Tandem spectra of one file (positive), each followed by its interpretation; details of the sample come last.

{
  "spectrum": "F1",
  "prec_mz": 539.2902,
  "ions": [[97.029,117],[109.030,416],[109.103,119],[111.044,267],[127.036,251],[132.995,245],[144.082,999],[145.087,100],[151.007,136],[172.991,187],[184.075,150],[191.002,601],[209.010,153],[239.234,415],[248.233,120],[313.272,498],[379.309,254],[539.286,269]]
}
Ion formula C25H47O10S+; adduct and structure open. Another ion of the same compound would help confirm this. Eluted at 7.2 min.

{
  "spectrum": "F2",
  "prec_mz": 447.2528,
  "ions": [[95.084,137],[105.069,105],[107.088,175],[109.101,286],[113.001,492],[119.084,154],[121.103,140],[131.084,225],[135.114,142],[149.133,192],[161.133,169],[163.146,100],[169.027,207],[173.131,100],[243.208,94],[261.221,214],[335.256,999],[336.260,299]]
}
Ion formula C22H40O7P+; adduct and structure open. A better scan would help confirm this. Eluted at 7.2 min.

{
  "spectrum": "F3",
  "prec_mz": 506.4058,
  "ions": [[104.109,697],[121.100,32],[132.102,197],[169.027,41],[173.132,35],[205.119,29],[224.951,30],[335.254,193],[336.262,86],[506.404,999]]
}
Low-mass fragments fit 173.132 C13H17+, 132.102 C6H14NO2+. No confident formula. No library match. Eluted at 7.3 min.

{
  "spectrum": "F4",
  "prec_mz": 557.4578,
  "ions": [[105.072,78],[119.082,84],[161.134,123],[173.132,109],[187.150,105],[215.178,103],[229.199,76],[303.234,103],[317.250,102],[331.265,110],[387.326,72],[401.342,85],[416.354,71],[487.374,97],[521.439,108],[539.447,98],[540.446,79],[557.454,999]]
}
Best ion formula, uncertain: C36H61O4+. Eluted at 7.6 min.

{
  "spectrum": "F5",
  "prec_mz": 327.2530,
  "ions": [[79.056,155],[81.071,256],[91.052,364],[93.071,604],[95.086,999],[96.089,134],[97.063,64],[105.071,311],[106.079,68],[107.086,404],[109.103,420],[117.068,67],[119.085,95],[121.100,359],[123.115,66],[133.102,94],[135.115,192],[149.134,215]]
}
Low-mass fragments fit 119.085 C9H11+, 107.086 C8H11+, 95.086 C7H11+. No confident formula. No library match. Eluted at 7.5 min.

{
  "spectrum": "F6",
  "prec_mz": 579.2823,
  "ions": [[230.991,97],[249.002,120],[341.052,109],[353.265,999,"C19H38NaO4+"],[354.268,164],[579.287,81,"C25H48NaO11S+ precursor"]]
}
Tentatively the lipid SQMG 16:0 (C25H48O11S, [M+Na]+). (p = 0.59). Eluted at 7.2 min.

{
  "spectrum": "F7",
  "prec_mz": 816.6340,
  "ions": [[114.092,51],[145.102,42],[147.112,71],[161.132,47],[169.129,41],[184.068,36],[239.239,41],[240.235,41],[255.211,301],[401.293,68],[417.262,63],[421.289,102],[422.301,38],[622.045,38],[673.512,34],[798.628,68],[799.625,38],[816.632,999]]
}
Low-mass fragments fit 161.132 C12H17+, 147.112 C6H15N2O2+, 114.092 C6H12NO+. No confident formula. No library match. Eluted at 7.6 min.

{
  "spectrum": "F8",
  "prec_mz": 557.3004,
  "ions": [[95.086,115,"C7H11+"],[109.101,107,"C8H13+"],[123.117,60,"C9H15+"],[190.999,53],[221.226,65,"C16H29+"],[239.236,568,"C16H31O+"],[240.241,97],[257.248,155,"C16H33O2+"],[313.273,999,"C19H37O3+"],[314.277,215]]
}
Tentatively the lipid SQMG 16:0 (C25H48O11S, [M+H]+). (p = 0.66). Eluted at 7.2 min.

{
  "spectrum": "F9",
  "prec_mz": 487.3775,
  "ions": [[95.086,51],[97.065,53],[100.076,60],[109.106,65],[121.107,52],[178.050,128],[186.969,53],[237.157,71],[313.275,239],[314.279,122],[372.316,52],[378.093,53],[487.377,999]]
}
Best ion formula, uncertain: C29H52NaO4+. Another ion of the same compound would help confirm this. Eluted at 7.6 min.

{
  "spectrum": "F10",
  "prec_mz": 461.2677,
  "ions": [[91.057,66],[95.087,128],[98.985,198,"H4O4P+"],[105.071,66],[109.102,100,"C8H13+"],[121.101,106,"C9H13+"],[123.115,79],[127.015,136,"C2H8O4P+"],[133.101,74,"C10H13+"],[135.118,140,"C10H15+"],[149.131,68],[155.012,142],[159.119,80],[165.091,74,"C10H13O2+"],[183.041,89,"C5H12O5P+"],[261.222,103,"C18H29O+"],[335.258,999,"C21H35O3+ loss of C2H7O4P"],[336.260,164]]
}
[M+H]+ of C23H41O7P; a weak lead is CCC=CCC=CCC=CCCCCCCCC(=O)OCC(O)COP(=O)(O)OCC or something close to it. Likely class: Glycerophospholipids. (p = 0.52). Eluted at 7.7 min.
Chance of each structure for C23H41O7P [M+H]+: CCC=CCC=CCC=CCCCCCCCC(=O)OCC(O)COP(=O)(O)OCC: 0.30 | CCC=CCC=CCC=CCCCCCCCC(=O)OC(CO)COP(=O)(O)OCC (in silico): 0.04 | something else: 0.66

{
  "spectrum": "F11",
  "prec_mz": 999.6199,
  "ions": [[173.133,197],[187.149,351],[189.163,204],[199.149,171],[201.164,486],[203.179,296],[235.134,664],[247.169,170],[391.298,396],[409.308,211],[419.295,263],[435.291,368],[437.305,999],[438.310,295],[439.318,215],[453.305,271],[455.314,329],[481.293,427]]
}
Low-mass fragments fit 173.133 C13H17+. No confident formula. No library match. Eluted at 7.4 min.

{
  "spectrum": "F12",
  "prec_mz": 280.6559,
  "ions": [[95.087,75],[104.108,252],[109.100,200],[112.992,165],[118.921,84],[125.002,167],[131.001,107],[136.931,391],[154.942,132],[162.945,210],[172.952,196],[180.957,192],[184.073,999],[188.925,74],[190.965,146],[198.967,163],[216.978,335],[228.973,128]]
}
Likely inorganic or metal-containing ion. A better scan would help confirm this. (p = 0.78). Eluted at 7.7 min.

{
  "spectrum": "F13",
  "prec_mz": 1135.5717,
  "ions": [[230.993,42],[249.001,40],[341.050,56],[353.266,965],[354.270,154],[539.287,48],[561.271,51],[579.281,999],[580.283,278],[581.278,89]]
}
Best ion formula, uncertain: C50H96NaO22S2+. Much of the strong signal is not assigned to this ion. Eluted at 7.2 min.

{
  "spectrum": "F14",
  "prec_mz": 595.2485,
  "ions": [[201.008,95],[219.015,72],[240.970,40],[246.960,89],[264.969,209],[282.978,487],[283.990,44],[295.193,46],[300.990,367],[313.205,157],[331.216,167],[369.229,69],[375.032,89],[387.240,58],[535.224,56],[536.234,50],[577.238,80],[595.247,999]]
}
Mass differences fit H2O to 577.238, C2H4O2 to 535.224. No confident formula. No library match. Eluted at 7.3 min.

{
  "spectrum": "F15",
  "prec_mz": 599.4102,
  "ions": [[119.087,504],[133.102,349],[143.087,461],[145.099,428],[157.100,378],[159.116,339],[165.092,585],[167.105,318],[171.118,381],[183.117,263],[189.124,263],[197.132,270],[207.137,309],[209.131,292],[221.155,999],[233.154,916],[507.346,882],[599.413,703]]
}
Ion formula C40H55O4+; adduct and structure open. A better scan would help confirm this. Eluted at 7.4 min.

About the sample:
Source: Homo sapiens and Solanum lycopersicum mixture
Instrument: maXis
Sample: material: mixture of human serum (NIST SRM 1950), human fecal extracts and tomato seedling extract; serum percent: 0; extract: 70/30 methanol/water, SPE Oasis HLB
Dataset: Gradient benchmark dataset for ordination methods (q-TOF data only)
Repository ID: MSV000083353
